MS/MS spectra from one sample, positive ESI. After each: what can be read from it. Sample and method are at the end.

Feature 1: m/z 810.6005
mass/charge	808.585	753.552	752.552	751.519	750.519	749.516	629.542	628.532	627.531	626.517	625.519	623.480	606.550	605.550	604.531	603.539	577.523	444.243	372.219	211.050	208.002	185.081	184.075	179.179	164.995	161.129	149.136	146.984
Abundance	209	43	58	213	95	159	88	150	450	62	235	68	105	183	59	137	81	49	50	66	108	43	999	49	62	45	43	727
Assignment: Likely the lipid PC 38:4 (C46H84NO8P, [M+H]+). Estimated probability 0.75. Eluted at 521 s.
Fragment ions: 146.984 C4H4O4P+; 164.995 C4H6O5P+; 179.179 C13H23+; 577.523 C37H69O4+; 603.539 C39H71O4+; 604.531 C38H70NO4+; 606.550 C38H72NO4+; 753.552 C43H78O8P+ (C3H7N lost)

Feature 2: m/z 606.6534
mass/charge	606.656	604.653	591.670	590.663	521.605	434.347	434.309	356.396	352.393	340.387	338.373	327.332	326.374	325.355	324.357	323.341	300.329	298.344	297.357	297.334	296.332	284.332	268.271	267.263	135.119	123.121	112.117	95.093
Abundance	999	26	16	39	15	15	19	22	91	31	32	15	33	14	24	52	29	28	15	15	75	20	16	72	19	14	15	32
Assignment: Best ion formula, uncertain: C41H84NO+. This scan alone may not settle the call. Eluted at 523 s.

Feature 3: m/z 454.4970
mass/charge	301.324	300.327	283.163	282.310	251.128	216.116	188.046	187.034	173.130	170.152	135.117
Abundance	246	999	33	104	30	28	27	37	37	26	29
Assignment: Best ion formula, uncertain: C30H64NO+. Estimated probability 0.81. Eluted at 523 s.
Fragment ions: 300.327 C19H42NO+ (C11H22 lost)

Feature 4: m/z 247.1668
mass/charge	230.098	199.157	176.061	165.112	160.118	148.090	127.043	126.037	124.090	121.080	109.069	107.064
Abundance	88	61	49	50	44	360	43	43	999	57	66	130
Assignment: Best ion formula, uncertain: C12H19N6+. This spectrum alone may not be enough to confirm it. Much of the strong signal is not assigned to this ion. Eluted at 524 s.

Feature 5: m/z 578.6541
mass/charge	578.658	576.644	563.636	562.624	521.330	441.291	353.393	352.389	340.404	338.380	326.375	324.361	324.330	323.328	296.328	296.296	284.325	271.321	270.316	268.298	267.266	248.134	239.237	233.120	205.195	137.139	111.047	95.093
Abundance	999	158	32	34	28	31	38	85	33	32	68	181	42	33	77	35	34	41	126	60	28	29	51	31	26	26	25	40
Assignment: Best ion formula, uncertain: C40H84N+. This scan alone may not settle the call. Eluted at 525 s.

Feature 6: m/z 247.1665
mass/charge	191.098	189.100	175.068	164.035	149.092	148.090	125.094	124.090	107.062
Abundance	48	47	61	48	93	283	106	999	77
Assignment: Tentative formulas, best first: C11H23N2O4+ (score 0.08, explains 70%). Eluted at 527 s.

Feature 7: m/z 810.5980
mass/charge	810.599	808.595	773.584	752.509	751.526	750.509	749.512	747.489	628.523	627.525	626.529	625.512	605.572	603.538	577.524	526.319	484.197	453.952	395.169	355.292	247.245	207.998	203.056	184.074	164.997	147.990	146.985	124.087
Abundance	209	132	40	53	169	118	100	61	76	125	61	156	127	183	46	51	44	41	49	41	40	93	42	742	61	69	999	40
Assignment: Likely the lipid PC 38:4 (C46H84NO8P, [M+H]+). Estimated probability 0.78. Eluted at 527 s.
Fragment ions: 146.985 C4H4O4P+; 184.074 C5H15NO4P+; 247.245 C18H31+; 577.524 C37H69O4+; 603.538 C39H71O4+; 605.572 C43H73O+; 751.526 C43H76O8P+ (C3H9N lost)

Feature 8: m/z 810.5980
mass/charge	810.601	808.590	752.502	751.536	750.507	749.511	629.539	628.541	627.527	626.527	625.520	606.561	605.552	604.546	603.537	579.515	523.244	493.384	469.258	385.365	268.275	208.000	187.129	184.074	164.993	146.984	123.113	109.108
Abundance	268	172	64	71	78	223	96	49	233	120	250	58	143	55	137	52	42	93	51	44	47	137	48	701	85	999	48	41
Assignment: Best ion formula, uncertain: C46H85NO8P+. Estimated probability 0.78. Eluted at 528 s.
Fragment ions: 184.074 C5H15NO4P+; 208.000 C5H7NO6P+; 493.384 C30H54O3P+; 603.537 C39H71O4+; 604.546 C35H75NO4P+; 605.552 C39H73O4+; 626.527 C37H73NO4P+ (C9H12O4 lost); 751.536 C43H76O8P+ (C3H9N lost); 810.601 C46H85NO8P+ (precursor)

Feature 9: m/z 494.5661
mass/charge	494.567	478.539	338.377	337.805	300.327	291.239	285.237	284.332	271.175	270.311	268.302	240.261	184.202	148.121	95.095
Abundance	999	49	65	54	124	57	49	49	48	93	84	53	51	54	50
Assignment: Best ion formula, uncertain: C34H72N+. This scan alone may not settle the call. Eluted at 529 s.

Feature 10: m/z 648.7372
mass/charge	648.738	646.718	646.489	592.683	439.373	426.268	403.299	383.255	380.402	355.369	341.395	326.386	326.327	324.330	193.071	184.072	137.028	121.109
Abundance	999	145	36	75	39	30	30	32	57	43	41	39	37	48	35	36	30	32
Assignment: Best ion formula, uncertain: C45H94N+. This scan alone may not settle the call. Eluted at 529 s.

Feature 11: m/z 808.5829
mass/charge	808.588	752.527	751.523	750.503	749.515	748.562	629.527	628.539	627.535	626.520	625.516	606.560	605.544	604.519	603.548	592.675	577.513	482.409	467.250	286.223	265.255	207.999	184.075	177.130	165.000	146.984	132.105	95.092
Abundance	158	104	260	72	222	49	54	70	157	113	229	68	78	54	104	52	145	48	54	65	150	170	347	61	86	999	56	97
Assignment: Likely the lipid PC 38:5 (C46H82NO8P, [M+H]+). Estimated probability 0.74. Eluted at 530 s.
Fragment ions: 146.984 C4H4O4P+; 177.130 C12H17O+; 184.075 C5H15NO4P+; 265.255 C18H33O+; 603.548 C36H76O4P+; 749.515 C43H74O8P+ (C3H9N lost); 751.523 C42H74NO8P+•; 808.588 C46H83NO8P+ (precursor)

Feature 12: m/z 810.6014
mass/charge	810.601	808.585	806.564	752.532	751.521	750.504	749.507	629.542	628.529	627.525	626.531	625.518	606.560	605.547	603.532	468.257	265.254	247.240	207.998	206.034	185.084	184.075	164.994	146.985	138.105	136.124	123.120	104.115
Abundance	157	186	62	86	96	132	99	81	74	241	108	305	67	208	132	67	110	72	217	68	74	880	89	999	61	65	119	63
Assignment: Ion C46H85NO8P+, likely [M+H]+ of C46H84NO8P; structure open. Estimated probability 0.81. Eluted at 531 s.
Fragment ions: 146.985 C4H4O4P+; 184.075 C5H15NO4P+; 265.254 C18H33O+; 468.257 C24H39NO6P+; 752.532 C42H75NO8P+ (C4H10 lost); 810.601 C46H85NO8P+ (precursor)

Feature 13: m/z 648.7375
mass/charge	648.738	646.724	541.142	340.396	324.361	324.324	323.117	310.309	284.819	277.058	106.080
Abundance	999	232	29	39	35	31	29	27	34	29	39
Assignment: Best ion formula, uncertain: C45H94N+. Eluted at 531 s.

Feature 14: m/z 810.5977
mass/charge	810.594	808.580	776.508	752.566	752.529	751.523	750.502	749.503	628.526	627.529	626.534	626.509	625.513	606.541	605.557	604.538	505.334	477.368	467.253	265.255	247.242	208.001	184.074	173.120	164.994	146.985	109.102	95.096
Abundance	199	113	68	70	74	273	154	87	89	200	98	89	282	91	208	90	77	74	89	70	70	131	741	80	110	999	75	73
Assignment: Likely the lipid PC 38:4 (C46H84NO8P, [M+H]+). Estimated probability 0.75. Eluted at 537 s.
Fragment ions: 109.102 C8H13+; 146.985 C4H4O4P+; 184.074 C5H15NO4P+; 208.001 C5H7NO6P+; 247.242 C18H31+; 265.255 C18H33O+; 505.334 C26H50O7P+; 625.513 C40H67NO4+•; 752.566 C43H79NO7P+ (C3H6O lost)

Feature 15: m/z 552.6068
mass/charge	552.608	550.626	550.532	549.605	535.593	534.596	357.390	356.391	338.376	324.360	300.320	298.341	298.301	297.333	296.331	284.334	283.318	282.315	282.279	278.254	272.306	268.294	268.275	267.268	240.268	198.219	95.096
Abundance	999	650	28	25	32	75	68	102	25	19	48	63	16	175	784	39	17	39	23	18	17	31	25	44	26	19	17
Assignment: Best ion formula, uncertain: C37H78NO+. Estimated probability 0.72. Eluted at 546 s.
Fragment ions: 267.268 C18H35O+; 282.315 C19H40N+; 284.334 C19H42N+; 296.331 C20H42N+; 356.391 C23H50NO+ (C14H28 lost); 534.596 C37H76N+ (H2O lost); 552.608 C37H78NO+ (precursor)

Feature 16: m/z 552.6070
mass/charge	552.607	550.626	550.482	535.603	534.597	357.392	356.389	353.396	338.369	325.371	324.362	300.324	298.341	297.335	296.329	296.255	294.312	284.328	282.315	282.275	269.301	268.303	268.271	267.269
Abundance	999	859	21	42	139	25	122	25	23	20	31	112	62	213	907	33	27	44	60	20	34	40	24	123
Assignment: Best ion formula, uncertain: C37H78NO+. Eluted at 547 s.

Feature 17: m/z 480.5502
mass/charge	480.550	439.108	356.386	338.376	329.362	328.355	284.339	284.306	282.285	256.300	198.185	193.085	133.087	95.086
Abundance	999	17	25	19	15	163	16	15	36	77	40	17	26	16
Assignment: Best ion formula, uncertain: C33H70N+. This scan alone may not settle the call. Eluted at 547 s.

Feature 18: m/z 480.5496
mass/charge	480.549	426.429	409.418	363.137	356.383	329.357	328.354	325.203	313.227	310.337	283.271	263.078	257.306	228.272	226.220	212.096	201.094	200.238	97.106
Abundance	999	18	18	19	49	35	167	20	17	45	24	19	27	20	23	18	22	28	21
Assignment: Best ion formula, uncertain: C33H70N+. This scan alone may not settle the call. Eluted at 550 s.

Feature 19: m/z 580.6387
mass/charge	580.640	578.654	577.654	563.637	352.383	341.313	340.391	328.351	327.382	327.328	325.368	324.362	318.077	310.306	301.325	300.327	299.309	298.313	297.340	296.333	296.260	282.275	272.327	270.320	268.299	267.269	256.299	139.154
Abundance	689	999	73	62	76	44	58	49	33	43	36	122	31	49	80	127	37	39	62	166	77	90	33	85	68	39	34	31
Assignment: Best ion formula, uncertain: C39H82NO+. This scan alone may not settle the call. Eluted at 553 s.

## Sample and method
Acquired on: impact
Material: sulfonamide standard mix
Run type: standard
Title: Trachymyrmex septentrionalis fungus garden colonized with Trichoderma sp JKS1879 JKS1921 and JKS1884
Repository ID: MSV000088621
